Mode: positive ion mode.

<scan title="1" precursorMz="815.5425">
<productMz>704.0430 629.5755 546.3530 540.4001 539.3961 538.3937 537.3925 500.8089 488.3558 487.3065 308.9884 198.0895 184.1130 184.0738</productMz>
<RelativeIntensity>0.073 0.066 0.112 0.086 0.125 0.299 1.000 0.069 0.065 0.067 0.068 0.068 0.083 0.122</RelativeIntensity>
<assignment>"" "" "" "" "" "" "C28H58O7P+" "" "" "" "" "" "" "C9H12O4+•"</assignment>
</scan>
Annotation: Ion formula probably C44H80O11P+. This ion alone may not settle the call. Confidence 0.57. Observed at 7.5 min.

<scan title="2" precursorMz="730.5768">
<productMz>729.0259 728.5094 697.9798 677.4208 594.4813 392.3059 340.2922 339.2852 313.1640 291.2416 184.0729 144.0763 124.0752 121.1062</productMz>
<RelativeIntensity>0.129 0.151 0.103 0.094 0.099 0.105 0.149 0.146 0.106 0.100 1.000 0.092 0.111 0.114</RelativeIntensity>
<assignment>"" "" "" "" "" "" "" "" "" "" "C5H15NO4P+" "" "C7H10NO+" ""</assignment>
</scan>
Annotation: Ion formula probably C41H81NO7P+. This scan alone may not settle the call. Confidence 0.88. Observed at 9.5 min.

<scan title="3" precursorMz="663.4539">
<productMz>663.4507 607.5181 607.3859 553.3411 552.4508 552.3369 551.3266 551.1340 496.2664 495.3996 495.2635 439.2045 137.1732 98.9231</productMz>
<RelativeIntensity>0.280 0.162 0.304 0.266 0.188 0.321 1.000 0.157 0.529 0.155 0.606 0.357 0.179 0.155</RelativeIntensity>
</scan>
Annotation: Tentatively Tris(2,4-di-tert-butylphenyl)phosphate, CC(C)(C)c1ccc(OP(=O)(Oc2ccc(C(C)(C)C)cc2C(C)(C)C)Oc2ccc(C(C)(C)C)cc2C(C)(C)C)c(C(C)(C)C)c1 (C42H63O4P, [M+H]+). Observed at 9.9 min.

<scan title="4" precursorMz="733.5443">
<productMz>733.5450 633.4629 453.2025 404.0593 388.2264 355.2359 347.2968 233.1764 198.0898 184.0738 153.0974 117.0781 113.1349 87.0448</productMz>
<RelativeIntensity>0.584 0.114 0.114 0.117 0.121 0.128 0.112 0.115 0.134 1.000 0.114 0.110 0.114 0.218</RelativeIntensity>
<assignment>"" "" "" "" "" "" "" "" "C6H17NO4P+" "C5H15NO4P+" "" "" "" "C4H7O2+"</assignment>
</scan>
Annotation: Ion formula probably C39H78N2O8P+. Observed at 10.0 min.

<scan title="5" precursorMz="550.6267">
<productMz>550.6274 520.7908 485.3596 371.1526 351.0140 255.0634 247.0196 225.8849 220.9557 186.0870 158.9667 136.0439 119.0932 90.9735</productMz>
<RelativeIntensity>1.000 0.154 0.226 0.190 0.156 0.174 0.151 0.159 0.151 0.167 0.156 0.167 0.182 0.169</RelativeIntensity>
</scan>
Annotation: Ion formula probably C38H80N+. This scan alone may not settle the call. Some main peaks are unassigned, so the spectrum may be mixed. Observed at 11.3 min.

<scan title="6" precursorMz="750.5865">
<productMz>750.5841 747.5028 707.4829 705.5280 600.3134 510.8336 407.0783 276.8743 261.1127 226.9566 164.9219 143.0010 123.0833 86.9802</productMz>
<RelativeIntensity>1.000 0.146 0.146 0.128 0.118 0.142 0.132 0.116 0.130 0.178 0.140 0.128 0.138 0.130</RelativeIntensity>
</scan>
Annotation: Ion formula probably C42H81NNaO8+. This ion alone may not settle the call. Observed at 12.2 min.

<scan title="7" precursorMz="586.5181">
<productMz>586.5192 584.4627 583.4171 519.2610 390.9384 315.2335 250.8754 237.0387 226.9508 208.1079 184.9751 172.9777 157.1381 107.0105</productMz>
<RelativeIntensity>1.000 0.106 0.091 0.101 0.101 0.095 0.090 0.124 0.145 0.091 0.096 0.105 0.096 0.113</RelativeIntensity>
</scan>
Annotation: Ion formula probably C36H69NNaO3+. This ion alone may not settle the call. Observed at 12.9 min.

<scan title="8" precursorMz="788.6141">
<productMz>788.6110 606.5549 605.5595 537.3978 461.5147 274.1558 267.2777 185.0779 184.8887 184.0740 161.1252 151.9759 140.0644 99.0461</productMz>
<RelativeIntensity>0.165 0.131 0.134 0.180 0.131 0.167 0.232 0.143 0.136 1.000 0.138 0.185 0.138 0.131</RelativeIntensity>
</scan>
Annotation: Probably PC 36:1, C44H86NO8P, as [M+H]+. Observed at 13.3 min.

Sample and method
Organism or sample type: Mus musculus
Mass spectrometer: maXis
Preparation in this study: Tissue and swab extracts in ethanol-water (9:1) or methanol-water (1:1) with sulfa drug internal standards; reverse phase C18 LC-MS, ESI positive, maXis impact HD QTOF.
Health: healthy
Sex: female
Genotype: germ free
Method: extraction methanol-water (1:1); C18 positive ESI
Extract: methanol-water (1:1)
Data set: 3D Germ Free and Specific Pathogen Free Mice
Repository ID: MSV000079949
